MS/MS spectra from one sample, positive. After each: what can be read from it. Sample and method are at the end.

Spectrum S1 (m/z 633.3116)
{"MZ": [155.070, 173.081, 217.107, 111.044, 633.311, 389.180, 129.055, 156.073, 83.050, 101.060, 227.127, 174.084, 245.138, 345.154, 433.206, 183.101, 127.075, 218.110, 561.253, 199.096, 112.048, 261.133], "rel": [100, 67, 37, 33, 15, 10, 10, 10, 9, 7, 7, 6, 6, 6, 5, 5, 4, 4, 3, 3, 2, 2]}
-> Ion formula probably C30H49O14+. Retention time: 5.3 min.
Fragment ions: 83.050 C5H7O+; 101.060 C5H9O2+; 111.044 C6H7O2+; 127.075 C7H11O2+; 129.055 C6H9O3+; 173.081 C8H13O4+; 183.101 C10H15O3+; 217.107 C10H17O5+; 227.127 C12H19O4+; 245.138 C12H21O5+; 345.154 C16H25O8+; 389.180 C18H29O9+; 433.206 C20H33O10+; 633.311 C30H49O14+ precursor

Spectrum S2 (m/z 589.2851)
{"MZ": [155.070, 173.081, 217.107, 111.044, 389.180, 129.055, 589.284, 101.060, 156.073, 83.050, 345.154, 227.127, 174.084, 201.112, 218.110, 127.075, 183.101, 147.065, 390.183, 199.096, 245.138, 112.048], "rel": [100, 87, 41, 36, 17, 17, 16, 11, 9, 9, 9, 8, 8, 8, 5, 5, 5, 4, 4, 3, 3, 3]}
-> Ion formula probably C28H45O13+. Retention time: 5.3 min.
Fragment ions: 83.050 C5H7O+; 101.060 C5H9O2+; 111.044 C6H7O2+; 127.075 C7H11O2+; 129.055 C6H9O3+; 147.065 C6H11O4+; 173.081 C8H13O4+; 183.101 C10H15O3+; 201.112 C10H17O4+; 217.107 C10H17O5+; 227.127 C12H19O4+; 345.154 C16H25O8+; 389.180 C18H29O9+; 589.284 C28H45O13+ precursor

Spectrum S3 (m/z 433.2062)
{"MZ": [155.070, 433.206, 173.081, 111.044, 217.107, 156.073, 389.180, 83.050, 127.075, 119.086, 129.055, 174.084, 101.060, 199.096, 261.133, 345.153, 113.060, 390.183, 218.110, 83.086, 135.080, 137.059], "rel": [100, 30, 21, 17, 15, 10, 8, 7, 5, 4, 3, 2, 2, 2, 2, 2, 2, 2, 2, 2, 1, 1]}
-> Tentatively 1,4,7,14,17,20-hexaoxacyclohexacosane-8,13,21,26-tetrone, O=C1CCCCC(=O)OCCOCCOC(=O)CCCCC(=O)OCCOCCO1 (C20H32O10, [M+H]+). Likely class: Carboxylic acids and derivatives. Retention time: 5.4 min.
Possible structures for C20H32O10 [M+H]+ (probability): 1,4,7,14,17,20-hexaoxacyclohexacosane-8,13,21,26-tetrone, O=C1CCCCC(=O)OCCOCCOC(=O)CCCCC(=O)OCCOCCO1 0.67; not listed 0.33
Fragment ions: 83.050 C5H7O+; 111.044 C6H7O2+; 127.075 C7H11O2+; 173.081 C8H13O4+; 217.107 C10H17O5+; 389.180 C18H29O9+; 433.206 C20H33O10+ precursor

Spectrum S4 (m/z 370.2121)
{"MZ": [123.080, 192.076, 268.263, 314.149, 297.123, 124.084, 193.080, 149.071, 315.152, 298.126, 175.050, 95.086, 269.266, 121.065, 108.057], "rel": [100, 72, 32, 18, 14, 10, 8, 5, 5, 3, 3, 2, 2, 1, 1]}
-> Likely formula C21H27N3O3 ([M+H]+, ion C21H28N3O3+). Retention time: 5.4 min.
Fragment ions: 123.080 C8H11O+; 149.071 C8H9N2O+; 192.076 C9H10N3O2+; 297.123 C17H17N2O3+; 314.149 C17H20N3O3+

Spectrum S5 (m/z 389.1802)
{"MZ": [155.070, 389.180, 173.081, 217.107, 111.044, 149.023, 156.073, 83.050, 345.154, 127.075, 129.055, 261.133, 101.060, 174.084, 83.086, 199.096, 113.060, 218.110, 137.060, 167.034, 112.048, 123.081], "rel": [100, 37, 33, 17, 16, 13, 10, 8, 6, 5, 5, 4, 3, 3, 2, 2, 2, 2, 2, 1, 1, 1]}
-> Tentatively 1,4,7,14,17-pentaoxacyclotricosane-8,13,18,23-tetrone, O=C1CCCCC(=O)OCCOC(=O)CCCCC(=O)OCCOCCO1 (C18H28O9, [M+H]+). Retention time: 5.4 min.
Possible structures for C18H28O9 [M+H]+ (probability): 1,4,7,14,17-pentaoxacyclotricosane-8,13,18,23-tetrone, O=C1CCCCC(=O)OCCOC(=O)CCCCC(=O)OCCOCCO1 0.65; not listed 0.35
Fragment ions: 83.050 C5H7O+; 111.044 C6H7O2+; 127.075 C7H11O2+; 129.055 C6H9O3+; 149.023 C8H5O3+; 173.081 C8H13O4+; 217.107 C10H17O5+; 261.133 C12H21O6+; 345.154 C16H25O8+; 389.180 C18H29O9+ precursor

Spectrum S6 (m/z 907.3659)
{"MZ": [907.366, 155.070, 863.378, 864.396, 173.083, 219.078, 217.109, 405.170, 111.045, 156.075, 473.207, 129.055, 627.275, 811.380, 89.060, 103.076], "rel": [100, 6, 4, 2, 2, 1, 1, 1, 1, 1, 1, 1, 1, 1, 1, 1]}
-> Precursor loses CO2 to 863.378. Small ions: 89.060 C4H9O2+. Retention time: 5.4 min.

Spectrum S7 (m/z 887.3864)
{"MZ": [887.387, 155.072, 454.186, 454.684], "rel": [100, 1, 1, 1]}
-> Ion formula probably C40H64NaO20+. A better scan would help confirm this. Retention time: 5.5 min.

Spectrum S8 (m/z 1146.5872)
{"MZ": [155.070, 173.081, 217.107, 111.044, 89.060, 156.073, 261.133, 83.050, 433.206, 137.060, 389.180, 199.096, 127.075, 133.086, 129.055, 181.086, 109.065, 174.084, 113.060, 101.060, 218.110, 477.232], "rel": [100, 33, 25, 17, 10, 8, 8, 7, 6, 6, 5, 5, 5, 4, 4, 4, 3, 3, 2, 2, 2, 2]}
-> Likely formula C26H44O13 ([2M+NH4]+, ion C52H92NO26+). Likely class: Carboxylic acids and derivatives. Another ion of the same compound would help confirm this. Retention time: 5.5 min.
Fragment ions: 83.050 C5H7O+; 89.060 C4H9O2+; 111.044 C6H7O2+; 127.075 C7H11O2+; 129.055 C6H9O3+; 137.060 C8H9O2+; 173.081 C8H13O4+; 199.096 C10H15O4+; 217.107 C10H17O5+; 261.133 C12H21O6+

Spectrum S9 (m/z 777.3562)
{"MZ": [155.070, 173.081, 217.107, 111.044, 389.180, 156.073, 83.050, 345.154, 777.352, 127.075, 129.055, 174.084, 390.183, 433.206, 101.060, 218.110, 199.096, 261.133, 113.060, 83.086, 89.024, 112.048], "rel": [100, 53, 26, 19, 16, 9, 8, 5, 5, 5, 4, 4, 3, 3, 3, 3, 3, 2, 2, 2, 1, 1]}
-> Likely formula C18H28O9 ([2M+H]+, ion C36H57O18+). Another ion of the same compound would help confirm this. Retention time: 5.5 min.
Fragment ions: 83.050 C5H7O+; 111.044 C6H7O2+; 127.075 C7H11O2+; 129.055 C6H9O3+; 173.081 C8H13O4+; 217.107 C10H17O5+; 345.154 C16H25O8+; 777.352 C36H57O18+ precursor

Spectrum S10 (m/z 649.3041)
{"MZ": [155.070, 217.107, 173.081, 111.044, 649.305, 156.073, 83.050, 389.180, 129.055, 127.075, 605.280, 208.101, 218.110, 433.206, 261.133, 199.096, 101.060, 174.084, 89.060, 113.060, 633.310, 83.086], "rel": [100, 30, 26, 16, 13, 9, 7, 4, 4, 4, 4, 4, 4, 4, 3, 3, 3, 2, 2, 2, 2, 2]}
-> Ion formula probably C30H49O15+. Retention time: 5.5 min.
Possible structures for C30H48O15 [M+H]+ (probability): O=C1CCCCC(=O)OCCOCCOC(=O)CCCCC(=O)OCCOCCOC(=O)CCCCC(=O)OCCOCCO1 (in silico) 0.22; not listed 0.78
Fragment ions: 83.050 C5H7O+; 111.044 C6H7O2+; 127.075 C7H11O2+; 129.055 C6H9O3+; 173.081 C8H13O4+; 217.107 C10H17O5+; 389.180 C18H29O9+; 649.305 C30H49O15+ precursor

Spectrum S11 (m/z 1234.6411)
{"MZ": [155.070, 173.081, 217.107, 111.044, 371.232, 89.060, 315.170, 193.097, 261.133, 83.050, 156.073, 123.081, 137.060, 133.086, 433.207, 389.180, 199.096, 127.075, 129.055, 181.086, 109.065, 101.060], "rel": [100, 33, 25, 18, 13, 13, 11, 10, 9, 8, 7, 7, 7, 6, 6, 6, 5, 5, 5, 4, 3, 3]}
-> Ion formula probably C56H100NO28+. Another ion of the same compound would help confirm this. Retention time: 5.5 min.
Fragment ions: 83.050 C5H7O+; 89.060 C4H9O2+; 111.044 C6H7O2+; 123.081 C8H11O+; 127.075 C7H11O2+; 129.055 C6H9O3+; 137.060 C8H9O2+; 173.081 C8H13O4+; 181.086 C10H13O3+; 199.096 C10H15O4+; 217.107 C10H17O5+; 261.133 C12H21O6+

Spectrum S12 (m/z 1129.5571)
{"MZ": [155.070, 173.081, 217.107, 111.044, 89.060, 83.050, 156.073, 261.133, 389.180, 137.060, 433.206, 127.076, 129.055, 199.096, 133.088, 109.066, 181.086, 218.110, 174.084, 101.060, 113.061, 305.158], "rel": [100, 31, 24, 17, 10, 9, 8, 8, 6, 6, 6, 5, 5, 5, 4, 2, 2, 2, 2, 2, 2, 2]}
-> Likely formula C26H44O13 ([2M+H]+, ion C52H89O26+). Likely class: Carboxylic acids and derivatives. Another ion of the same compound would help confirm this. Retention time: 5.5 min.
Fragment ions: 83.050 C5H7O+; 89.060 C4H9O2+; 111.044 C6H7O2+; 127.076 C7H11O2+; 129.055 C6H9O3+; 137.060 C8H9O2+; 173.081 C8H13O4+; 199.096 C10H15O4+; 217.107 C10H17O5+; 261.133 C12H21O6+

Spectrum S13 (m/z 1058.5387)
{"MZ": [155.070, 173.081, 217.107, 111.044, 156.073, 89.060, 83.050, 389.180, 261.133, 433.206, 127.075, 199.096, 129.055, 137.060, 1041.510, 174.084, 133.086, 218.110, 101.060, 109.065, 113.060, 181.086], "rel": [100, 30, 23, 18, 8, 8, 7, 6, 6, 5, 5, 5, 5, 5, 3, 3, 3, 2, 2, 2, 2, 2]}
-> Ion formula probably C48H84NO24+. Retention time: 5.5 min.
Fragment ions: 83.050 C5H7O+; 89.060 C4H9O2+; 111.044 C6H7O2+; 127.075 C7H11O2+; 129.055 C6H9O3+; 137.060 C8H9O2+; 173.081 C8H13O4+; 199.096 C10H15O4+; 217.107 C10H17O5+; 261.133 C12H21O6+

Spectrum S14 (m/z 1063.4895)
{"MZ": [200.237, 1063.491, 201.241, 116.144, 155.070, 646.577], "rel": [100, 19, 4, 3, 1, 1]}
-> Ion formula probably C48H80NaO24+. Another ion of the same compound would help confirm this. Much of the strong signal is not assigned to this ion. Retention time: 5.5 min.

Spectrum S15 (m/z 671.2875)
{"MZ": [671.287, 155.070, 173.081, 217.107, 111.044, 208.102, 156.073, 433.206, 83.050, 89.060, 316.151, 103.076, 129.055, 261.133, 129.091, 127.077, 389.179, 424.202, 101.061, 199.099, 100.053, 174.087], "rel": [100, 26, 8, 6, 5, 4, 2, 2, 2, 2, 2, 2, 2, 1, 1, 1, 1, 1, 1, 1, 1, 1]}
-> Likely formula C30H48O15 ([M+Na]+, ion C30H48NaO15+). Likely class: Carboxylic acids and derivatives. Another ion of the same compound would help confirm this. Retention time: 5.5 min.
Fragment ions: 83.050 C5H7O+; 89.060 C4H9O2+; 103.076 C5H11O2+; 111.044 C6H7O2+; 127.077 C7H11O2+; 129.055 C6H9O3+; 129.091 C7H13O2+; 671.287 C30H48NaO15+ precursor

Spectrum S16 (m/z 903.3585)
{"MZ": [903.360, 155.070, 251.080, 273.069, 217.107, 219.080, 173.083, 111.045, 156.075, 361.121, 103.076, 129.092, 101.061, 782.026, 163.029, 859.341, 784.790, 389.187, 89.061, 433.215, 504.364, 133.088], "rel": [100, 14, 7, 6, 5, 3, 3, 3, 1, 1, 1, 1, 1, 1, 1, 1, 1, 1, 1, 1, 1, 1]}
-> Likely formula C40H64O20 ([M+K]+, ion C40H64KO20+). Another ion of the same compound would help confirm this. Retention time: 5.5 min.
Fragment ions: 89.061 C4H9O2+; 101.061 C5H9O2+; 103.076 C5H11O2+; 111.045 C6H7O2+; 129.092 C7H13O2+; 173.083 C8H13O4+; 217.107 C10H17O5+; 251.080 C9H15O8+; 859.341 C38H60KO19+; 903.360 C40H64KO20+ precursor

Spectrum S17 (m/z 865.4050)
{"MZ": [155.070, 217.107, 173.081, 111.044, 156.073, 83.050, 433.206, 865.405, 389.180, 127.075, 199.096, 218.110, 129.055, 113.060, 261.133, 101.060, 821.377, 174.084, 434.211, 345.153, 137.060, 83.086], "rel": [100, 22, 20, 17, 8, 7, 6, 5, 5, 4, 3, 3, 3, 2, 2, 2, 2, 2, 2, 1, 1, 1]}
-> Ion formula probably C40H65O20+. Retention time: 5.6 min.
Fragment ions: 83.050 C5H7O+; 111.044 C6H7O2+; 127.075 C7H11O2+; 173.081 C8H13O4+; 217.107 C10H17O5+; 389.180 C18H29O9+; 865.405 C40H65O20+ precursor

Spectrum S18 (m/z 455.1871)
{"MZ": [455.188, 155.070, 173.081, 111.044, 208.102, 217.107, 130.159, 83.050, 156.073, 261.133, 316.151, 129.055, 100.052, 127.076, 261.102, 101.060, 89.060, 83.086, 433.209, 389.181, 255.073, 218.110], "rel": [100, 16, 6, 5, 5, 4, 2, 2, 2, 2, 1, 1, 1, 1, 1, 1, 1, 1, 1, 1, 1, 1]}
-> Tentatively Lactone G (AA-DEG), O=C1CCCCC(=O)OCCOCCO1 (C10H16O5, [2M+Na]+). Another ion of the same compound would help confirm this. Retention time: 5.6 min.
Fragment ions: 83.050 C5H7O+; 89.060 C4H9O2+; 101.060 C5H9O2+; 111.044 C6H7O2+; 127.076 C7H11O2+; 129.055 C6H9O3+; 455.188 C20H32NaO10+ precursor

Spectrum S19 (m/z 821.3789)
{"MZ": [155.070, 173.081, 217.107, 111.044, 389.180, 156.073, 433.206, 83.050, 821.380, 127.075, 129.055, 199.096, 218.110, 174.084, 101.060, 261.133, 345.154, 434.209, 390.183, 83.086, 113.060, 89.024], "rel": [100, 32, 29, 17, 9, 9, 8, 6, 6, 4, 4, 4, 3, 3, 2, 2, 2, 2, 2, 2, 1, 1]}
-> Ion formula probably C38H61O19+. Retention time: 5.6 min.
Possible structures for C38H60O19 [M+H]+ (probability): O=C1CCCCC(=O)OCCOCCOC(=O)CCCCC(=O)OCCOC(=O)CCCCC(=O)OCCOCCOC(=O)CCCCC(=O)OCCOCCO1 (in silico) 0.18; not listed 0.82
Fragment ions: 83.050 C5H7O+; 111.044 C6H7O2+; 127.075 C7H11O2+; 173.081 C8H13O4+; 217.107 C10H17O5+; 821.380 C38H61O19+ precursor

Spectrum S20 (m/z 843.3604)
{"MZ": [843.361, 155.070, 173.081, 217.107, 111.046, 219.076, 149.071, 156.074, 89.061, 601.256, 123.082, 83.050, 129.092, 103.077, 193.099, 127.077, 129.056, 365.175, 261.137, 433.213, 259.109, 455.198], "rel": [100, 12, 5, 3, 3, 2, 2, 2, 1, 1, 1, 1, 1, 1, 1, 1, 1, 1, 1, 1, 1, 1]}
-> Likely formula C38H60O19 ([M+Na]+, ion C38H60NaO19+). Another ion of the same compound would help confirm this. Retention time: 5.6 min.
Fragment ions: 83.050 C5H7O+; 89.061 C4H9O2+; 103.077 C5H11O2+; 111.046 C6H7O2+; 123.082 C8H11O+; 127.077 C7H11O2+; 129.056 C6H9O3+; 129.092 C7H13O2+; 219.076 C14H12NaO+; 261.137 C12H21O6+; 843.361 C38H60NaO19+ precursor

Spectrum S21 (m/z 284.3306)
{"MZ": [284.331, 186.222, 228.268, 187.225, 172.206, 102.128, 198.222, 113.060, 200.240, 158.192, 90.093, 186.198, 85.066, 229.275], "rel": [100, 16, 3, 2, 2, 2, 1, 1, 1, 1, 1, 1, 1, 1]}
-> Ion formula probably C19H42N+. Retention time: 5.6 min.
Fragment ions: 102.128 C6H16N+; 158.192 C10H24N+; 172.206 C11H26N+; 186.222 C12H28N+; 198.222 C13H28N+; 228.268 C15H34N+; 284.331 C19H42N+ precursor

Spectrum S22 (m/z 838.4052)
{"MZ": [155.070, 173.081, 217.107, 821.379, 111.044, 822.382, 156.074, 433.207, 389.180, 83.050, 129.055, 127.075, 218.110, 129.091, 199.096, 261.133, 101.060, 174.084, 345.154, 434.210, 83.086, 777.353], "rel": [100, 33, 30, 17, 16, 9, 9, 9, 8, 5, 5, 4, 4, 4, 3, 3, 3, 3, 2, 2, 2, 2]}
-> Likely formula C38H60O19 ([M+NH4]+, ion C38H64NO19+). Retention time: 5.7 min.
Fragment ions: 83.050 C5H7O+; 111.044 C6H7O2+; 127.075 C7H11O2+; 129.055 C6H9O3+; 173.081 C8H13O4+; 217.107 C10H17O5+; 821.379 C38H61O19+; 822.382 C37H60NO19+

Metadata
Source: Homo sapiens
Instrument: Q Exactive
Study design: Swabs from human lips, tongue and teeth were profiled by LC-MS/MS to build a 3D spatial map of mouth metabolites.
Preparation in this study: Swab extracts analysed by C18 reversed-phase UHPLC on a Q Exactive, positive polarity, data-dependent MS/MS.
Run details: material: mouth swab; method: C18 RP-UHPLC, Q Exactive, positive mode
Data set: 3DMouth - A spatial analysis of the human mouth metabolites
